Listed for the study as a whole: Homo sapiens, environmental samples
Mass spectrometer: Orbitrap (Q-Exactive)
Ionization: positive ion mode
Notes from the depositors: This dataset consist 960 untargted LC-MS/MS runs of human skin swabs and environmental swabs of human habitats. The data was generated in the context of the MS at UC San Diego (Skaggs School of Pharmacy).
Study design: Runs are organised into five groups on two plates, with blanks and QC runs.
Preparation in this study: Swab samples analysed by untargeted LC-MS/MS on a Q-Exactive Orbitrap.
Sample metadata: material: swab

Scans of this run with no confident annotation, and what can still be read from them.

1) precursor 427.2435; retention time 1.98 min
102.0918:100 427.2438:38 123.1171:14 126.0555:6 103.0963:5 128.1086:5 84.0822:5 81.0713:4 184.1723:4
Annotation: Fragments with one fitting formula: 126.0555 C6H8NO2+, 102.0918 C5H12NO+. Tentative formulas, best first: C21H35N2O7+ (62% of fragment height).

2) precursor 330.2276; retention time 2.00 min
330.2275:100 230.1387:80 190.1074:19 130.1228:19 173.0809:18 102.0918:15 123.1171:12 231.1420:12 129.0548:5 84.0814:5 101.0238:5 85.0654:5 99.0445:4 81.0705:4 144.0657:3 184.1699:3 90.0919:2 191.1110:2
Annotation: Ion C17H32NO5+, likely [M+H]+ of C17H31NO5; structure open.
Ranked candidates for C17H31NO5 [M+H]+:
- CCOC(=O)CCC(=O)OCCN1C(C)(C)CC(O)CC1(C)C (in silico), p=15%
- CCOC(=O)CCC(=O)OC(C)N1C(C)(C)CC(O)CC1(C)C, p=9%
- other, p=76%

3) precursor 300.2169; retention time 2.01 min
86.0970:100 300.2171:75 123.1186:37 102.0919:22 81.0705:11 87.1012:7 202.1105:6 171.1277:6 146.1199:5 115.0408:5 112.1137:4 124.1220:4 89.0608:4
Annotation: Best ion formula, uncertain: C16H30NO4+. This spectrum alone may not be enough to confirm it.

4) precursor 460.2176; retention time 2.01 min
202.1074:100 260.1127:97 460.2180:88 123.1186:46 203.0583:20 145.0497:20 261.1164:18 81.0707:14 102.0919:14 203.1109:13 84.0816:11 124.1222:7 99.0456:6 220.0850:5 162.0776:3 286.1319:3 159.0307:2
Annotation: Main product ions: 260.1127 C11H18NO6+, 202.1074 C9H16NO4+. Best ion formula, uncertain: C21H34NO10+.
Ranked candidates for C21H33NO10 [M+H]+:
- CC1(C)CC(OC(=O)CCC(=O)O)CC(C)(C)N1CCOC(=O)CCC(=O)OCC(=O)O (in silico), p=11%
- other, p=89%

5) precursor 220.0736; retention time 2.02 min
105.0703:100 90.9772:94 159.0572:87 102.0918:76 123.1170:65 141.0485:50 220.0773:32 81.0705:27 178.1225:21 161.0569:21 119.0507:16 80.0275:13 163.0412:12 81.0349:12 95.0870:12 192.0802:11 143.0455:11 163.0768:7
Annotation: Neutral losses: CO to 192.0802. Fragments with one fitting formula: 143.0455 C5H7N2O3+, 105.0703 C8H9+, 102.0918 C5H12NO+, 81.0705 C6H9+.

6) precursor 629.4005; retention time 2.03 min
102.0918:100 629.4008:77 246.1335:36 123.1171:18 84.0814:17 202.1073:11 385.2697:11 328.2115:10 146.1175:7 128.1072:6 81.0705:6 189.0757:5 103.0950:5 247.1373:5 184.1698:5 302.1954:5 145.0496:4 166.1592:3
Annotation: Peaks explained: 246.1335 C11H20NO5+, 102.0918 C5H12NO+. Best ion formula, uncertain: C32H57N2O10+.
Ranked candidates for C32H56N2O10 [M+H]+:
- CC1(C)CC(OC(=O)CCC(=O)OCCOC(=O)CCC(=O)OC2CC(C)(C)N(CCO)C(C)(C)C2)CC(C)(C)N1CCO (in silico), p=14%
- other, p=86%

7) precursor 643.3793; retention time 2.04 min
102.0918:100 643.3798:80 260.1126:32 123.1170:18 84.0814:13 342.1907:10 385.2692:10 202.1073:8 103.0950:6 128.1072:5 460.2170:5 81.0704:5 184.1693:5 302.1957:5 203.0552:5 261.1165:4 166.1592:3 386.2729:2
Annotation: Fragments with one fitting formula: 102.0918 C5H12NO+, 84.0814 C5H10N+. Tentative formulas, best first: C32H55N2O11+ (93% of fragment height).

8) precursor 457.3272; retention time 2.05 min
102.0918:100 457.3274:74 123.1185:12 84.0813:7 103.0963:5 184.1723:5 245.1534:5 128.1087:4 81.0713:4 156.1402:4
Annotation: Fragments with one fitting formula: 102.0918 C5H12NO+, 84.0813 C5H10N+. Tentative formulas, best first: C24H45N2O6+ (50% of fragment height).

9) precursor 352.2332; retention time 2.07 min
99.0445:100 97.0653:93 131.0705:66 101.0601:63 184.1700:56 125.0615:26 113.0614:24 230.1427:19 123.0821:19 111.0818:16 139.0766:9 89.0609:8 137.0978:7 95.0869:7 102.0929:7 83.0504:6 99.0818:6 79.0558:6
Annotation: Best ion formula, uncertain: C16H34NO7+. Another ion of the same compound would help confirm this.

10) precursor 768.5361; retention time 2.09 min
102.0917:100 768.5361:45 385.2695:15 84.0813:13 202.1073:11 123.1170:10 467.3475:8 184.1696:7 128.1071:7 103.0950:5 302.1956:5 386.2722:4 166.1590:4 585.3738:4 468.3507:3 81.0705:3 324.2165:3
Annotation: Fragments with one fitting formula: 102.0917 C5H12NO+, 84.0813 C5H10N+.

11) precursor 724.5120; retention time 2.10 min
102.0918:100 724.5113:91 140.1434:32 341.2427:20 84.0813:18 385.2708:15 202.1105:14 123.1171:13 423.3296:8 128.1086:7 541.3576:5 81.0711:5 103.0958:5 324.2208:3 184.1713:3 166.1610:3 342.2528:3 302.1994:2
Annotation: Fragments with one fitting formula: 140.1434 C9H18N+, 102.0918 C5H12NO+, 84.0813 C5H10N+. Commonly read as 84.0813 (lysine or pipecolate immonium), though other structures fit.

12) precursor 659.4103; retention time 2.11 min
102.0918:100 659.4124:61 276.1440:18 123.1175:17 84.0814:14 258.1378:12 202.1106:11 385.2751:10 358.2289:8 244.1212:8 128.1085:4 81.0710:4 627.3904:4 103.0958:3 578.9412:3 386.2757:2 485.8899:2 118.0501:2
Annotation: Fragments with one fitting formula: 102.0918 C5H12NO+, 84.0814 C5H10N+.

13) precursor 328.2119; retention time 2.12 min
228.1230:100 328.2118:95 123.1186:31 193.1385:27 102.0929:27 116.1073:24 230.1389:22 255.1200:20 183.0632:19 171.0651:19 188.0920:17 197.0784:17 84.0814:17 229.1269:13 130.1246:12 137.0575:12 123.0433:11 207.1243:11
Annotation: Best ion formula, uncertain: C17H30NO5+. This spectrum alone may not be enough to confirm it.

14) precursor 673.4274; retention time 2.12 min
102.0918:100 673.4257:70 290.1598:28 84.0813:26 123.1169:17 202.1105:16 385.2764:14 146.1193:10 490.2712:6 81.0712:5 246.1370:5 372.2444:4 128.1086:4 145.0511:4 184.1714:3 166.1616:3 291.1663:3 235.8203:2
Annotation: Fragments with one fitting formula: 102.0918 C5H12NO+, 84.0813 C5H10N+. Commonly read as 84.0813 (lysine or pipecolate immonium), though other structures fit.

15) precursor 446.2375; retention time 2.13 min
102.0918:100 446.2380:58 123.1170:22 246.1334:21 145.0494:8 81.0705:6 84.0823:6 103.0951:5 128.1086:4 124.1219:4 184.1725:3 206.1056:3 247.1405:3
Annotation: Fragments: 246.1334 C11H20NO5+, 145.0494 C6H9O4+, 102.0918 C5H12NO+. Best ion formula, uncertain: C21H36NO9+.
Ranked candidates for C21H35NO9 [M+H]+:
- CC1(C)CC(OC(=O)CCC(=O)OCCOC(=O)CCC(=O)O)CC(C)(C)N1CCO (in silico), p=21%
- other, p=79%
